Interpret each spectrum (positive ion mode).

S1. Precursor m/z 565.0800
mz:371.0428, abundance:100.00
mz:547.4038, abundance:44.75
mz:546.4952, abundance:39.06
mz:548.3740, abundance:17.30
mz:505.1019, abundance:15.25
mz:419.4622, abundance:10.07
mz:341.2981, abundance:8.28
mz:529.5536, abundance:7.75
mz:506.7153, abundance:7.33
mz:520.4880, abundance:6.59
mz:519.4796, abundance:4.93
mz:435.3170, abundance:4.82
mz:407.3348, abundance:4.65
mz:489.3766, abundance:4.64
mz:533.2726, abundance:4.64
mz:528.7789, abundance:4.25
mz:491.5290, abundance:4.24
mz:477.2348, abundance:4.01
Tentative composition C16H27N2O16P2+. A better scan would help confirm this. It comes off at 25.5 min.

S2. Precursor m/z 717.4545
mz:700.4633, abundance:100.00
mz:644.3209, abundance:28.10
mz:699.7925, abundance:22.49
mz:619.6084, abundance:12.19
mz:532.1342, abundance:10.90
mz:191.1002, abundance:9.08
Tentative composition C42H61N4O6+. A better scan would help confirm this. Much of the strong signal is not assigned to this ion. It comes off at 25.6 min.

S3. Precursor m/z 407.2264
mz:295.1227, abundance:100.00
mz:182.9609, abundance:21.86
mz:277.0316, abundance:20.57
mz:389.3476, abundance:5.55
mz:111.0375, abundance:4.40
Ion formula C20H39O4S2+; adduct and structure open. A better scan would help confirm this. Much of the strong signal is not assigned to this ion. It comes off at 25.6 min.

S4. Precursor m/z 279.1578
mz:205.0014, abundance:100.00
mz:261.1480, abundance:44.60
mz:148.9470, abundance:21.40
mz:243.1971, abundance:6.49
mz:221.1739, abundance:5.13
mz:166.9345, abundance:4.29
Ion formula C16H23O4+; adduct and structure open. A better scan would help confirm this. Much of the strong signal is not assigned to this ion. It comes off at 25.7 min.

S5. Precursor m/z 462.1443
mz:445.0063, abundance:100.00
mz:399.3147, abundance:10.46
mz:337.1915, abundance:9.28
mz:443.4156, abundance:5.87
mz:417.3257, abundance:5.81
Likely siloxane background ion. A better scan would help confirm this. It comes off at 25.7 min.

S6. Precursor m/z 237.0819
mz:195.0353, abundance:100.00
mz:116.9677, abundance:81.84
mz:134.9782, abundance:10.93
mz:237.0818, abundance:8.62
Reads as calcium adduct ion (CaC8H21O3S+). It comes off at 25.7 min.

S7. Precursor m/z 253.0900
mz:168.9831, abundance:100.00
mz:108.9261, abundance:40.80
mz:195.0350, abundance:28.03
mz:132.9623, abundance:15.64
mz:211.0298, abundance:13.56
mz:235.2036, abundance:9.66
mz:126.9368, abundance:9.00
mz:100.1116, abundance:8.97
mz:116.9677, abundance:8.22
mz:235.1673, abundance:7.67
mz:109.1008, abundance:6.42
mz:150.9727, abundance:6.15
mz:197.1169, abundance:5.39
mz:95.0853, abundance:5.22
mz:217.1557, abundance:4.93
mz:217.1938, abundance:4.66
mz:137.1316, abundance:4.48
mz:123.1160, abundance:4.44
By mass alone: 109.1008 C8H13+, 95.0853 C7H11+. Formula: undetermined. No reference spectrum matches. It comes off at 25.8 min.

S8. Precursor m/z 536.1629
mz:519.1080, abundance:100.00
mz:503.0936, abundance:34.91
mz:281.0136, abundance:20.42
Likely siloxane background ion. A better scan would help confirm this. It comes off at 25.9 min.

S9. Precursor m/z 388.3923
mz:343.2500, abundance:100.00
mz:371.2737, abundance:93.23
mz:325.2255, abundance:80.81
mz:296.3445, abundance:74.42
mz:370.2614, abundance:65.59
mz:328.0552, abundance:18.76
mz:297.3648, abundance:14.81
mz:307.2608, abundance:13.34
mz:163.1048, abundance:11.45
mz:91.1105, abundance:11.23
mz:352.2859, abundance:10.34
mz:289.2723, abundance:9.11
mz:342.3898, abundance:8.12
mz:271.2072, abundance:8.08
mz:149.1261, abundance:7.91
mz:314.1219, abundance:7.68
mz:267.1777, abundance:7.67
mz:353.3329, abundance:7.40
Ion formula C27H50N+; adduct and structure open. A better scan would help confirm this. It comes off at 25.9 min.

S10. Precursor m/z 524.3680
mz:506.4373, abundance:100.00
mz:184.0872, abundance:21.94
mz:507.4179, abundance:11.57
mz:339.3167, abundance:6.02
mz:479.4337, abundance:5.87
Ion formula C26H55NO7P+; adduct and structure open. A better scan would help confirm this. Much of the strong signal is not assigned to this ion. It comes off at 26.2 min.

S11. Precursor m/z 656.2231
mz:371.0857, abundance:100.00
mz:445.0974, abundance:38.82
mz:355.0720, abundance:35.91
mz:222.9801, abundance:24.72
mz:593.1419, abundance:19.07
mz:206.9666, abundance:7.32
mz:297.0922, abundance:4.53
Likely siloxane background ion. A better scan would help confirm this. It comes off at 26.4 min.

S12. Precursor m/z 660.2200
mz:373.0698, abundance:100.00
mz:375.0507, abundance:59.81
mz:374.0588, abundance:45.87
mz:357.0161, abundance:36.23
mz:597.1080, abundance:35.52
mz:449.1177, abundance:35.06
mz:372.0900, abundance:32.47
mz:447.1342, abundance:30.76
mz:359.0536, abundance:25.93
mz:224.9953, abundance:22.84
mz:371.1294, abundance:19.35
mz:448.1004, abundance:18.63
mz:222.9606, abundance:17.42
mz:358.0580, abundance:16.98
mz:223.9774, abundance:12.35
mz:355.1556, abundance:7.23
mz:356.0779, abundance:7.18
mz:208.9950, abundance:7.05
Formula: undetermined. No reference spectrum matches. It comes off at 26.5 min.

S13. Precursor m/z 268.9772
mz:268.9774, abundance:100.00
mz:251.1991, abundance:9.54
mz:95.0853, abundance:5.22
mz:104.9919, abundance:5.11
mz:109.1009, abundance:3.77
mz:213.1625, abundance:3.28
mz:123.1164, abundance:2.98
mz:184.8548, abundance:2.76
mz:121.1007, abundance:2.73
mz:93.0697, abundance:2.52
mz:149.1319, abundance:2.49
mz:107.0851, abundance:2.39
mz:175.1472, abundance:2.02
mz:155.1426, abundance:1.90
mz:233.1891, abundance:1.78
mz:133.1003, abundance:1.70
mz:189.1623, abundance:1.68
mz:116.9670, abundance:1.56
Formula: undetermined. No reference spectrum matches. It comes off at 26.5 min.

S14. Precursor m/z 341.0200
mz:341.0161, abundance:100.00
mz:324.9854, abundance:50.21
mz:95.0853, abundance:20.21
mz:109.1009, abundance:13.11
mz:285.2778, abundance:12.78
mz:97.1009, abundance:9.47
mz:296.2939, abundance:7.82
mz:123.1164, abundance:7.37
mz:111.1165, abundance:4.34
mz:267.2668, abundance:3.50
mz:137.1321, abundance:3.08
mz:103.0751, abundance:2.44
By mass alone: 137.1321 C10H17+, 123.1164 C9H15+, 111.1165 C8H15+, 109.1009 C8H13+, 97.1009 C7H13+, 95.0853 C7H11+. Formula: undetermined. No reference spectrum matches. It comes off at 26.6 min.

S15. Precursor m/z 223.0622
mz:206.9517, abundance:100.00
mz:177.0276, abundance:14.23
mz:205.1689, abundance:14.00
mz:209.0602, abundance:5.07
Likely siloxane background ion. A better scan would help confirm this. It comes off at 26.6 min.

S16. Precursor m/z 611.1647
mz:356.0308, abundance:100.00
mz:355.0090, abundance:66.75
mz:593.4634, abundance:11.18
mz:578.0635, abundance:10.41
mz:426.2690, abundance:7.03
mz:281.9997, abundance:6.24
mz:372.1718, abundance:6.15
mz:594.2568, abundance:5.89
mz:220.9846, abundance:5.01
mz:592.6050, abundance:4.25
Likely siloxane background ion. A better scan would help confirm this. It comes off at 26.7 min.

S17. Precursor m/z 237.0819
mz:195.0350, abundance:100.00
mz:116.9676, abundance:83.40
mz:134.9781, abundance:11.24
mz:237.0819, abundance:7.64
Reads as calcium adduct ion (CaC8H21O3S+). It comes off at 26.7 min.

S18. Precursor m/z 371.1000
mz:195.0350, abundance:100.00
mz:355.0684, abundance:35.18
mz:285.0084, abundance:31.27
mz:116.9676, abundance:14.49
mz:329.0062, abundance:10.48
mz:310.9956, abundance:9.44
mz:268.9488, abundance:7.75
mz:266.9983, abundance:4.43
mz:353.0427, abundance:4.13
Likely siloxane background ion. A better scan would help confirm this. It comes off at 26.8 min.

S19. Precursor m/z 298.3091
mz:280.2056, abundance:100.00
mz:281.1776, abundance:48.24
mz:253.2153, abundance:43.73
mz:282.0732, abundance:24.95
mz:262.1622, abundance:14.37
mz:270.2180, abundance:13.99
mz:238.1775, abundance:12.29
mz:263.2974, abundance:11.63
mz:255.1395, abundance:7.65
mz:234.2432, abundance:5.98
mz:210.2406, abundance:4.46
Tentative composition C19H40NO+. Much of the strong signal is not assigned to this ion. It comes off at 26.8 min.

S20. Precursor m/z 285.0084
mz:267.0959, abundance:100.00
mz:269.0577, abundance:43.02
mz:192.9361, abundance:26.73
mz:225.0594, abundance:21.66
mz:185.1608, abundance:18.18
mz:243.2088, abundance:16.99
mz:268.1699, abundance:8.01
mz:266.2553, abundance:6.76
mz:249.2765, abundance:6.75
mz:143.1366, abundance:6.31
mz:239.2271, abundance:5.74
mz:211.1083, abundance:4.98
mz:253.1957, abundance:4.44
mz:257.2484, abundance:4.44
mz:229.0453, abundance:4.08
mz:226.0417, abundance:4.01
Likely inorganic or metal-containing ion. A better scan would help confirm this. It comes off at 26.9 min.

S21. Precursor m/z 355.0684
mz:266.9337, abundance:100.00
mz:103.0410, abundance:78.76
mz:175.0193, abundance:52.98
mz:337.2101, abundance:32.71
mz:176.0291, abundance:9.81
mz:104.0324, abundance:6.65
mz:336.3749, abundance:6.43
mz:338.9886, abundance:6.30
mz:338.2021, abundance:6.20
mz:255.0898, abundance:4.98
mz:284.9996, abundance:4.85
Likely siloxane background ion. A better scan would help confirm this. It comes off at 27.0 min.

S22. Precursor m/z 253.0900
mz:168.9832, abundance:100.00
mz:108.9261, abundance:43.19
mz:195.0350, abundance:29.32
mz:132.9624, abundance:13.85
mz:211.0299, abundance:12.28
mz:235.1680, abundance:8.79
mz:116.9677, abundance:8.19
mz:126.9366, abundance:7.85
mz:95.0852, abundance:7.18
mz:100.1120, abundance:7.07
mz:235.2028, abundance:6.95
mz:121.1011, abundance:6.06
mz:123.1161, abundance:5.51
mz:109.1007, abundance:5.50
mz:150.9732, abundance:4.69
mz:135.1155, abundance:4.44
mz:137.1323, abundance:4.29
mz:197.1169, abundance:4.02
By mass alone: 123.1161 C9H15+, 121.1011 C9H13+, 109.1007 C8H13+, 95.0852 C7H11+. Formula: undetermined. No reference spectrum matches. It comes off at 27.0 min.

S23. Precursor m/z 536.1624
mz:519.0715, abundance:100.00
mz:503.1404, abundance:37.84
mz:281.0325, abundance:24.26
Likely siloxane background ion. A better scan would help confirm this. It comes off at 27.2 min.

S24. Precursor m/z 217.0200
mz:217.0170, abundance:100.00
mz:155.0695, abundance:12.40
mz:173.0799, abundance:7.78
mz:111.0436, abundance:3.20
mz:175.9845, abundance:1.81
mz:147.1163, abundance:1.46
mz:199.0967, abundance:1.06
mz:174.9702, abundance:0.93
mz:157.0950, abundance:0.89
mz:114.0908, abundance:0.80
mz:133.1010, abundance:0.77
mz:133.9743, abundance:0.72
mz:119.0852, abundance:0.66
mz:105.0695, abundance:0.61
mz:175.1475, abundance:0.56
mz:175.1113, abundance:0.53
Formula: undetermined. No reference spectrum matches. It comes off at 27.3 min.

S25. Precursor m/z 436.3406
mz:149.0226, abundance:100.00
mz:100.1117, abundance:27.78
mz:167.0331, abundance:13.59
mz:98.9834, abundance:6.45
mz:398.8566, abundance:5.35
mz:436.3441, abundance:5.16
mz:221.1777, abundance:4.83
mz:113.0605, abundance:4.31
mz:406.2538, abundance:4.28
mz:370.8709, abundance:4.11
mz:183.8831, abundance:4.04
Tentative composition C26H46NO4+. Class: Benzene and substituted derivatives. It comes off at 27.4 min.
Fragment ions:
m/z 100.1117 C6H14N+
m/z 149.0226 C8H5O3+
m/z 167.0331 C8H7O4+
m/z 436.3441 C26H46NO4+ precursor
Candidates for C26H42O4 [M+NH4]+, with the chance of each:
0.10 Dinonyl phthalate, CCCCCCCCCOC(=O)c1ccccc1C(=O)OCCCCCCCCC
0.06 2-octadecoxycarbonylbenzoic acid, CCCCCCCCCCCCCCCCCCOC(=O)c1ccccc1C(=O)O
0.04 Octyl decyl phthalate, CCCCCCCCCCOC(=O)c1ccccc1C(=O)OCCCCCCCC
0.04 2-(16-methylheptadecan-7-yloxycarbonyl)benzoic acid, CCCCCCC(CCCCCCCCC(C)C)OC(=O)c1ccccc1C(=O)O
0.76 other

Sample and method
Species: Mus musculus
Acquired on: LTQ Orbitrap Velos
Study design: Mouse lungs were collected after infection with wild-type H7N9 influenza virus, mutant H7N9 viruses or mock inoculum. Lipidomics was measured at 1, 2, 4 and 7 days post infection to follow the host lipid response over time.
Time: 4 days
Method: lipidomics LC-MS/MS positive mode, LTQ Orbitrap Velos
Material: lung
Study: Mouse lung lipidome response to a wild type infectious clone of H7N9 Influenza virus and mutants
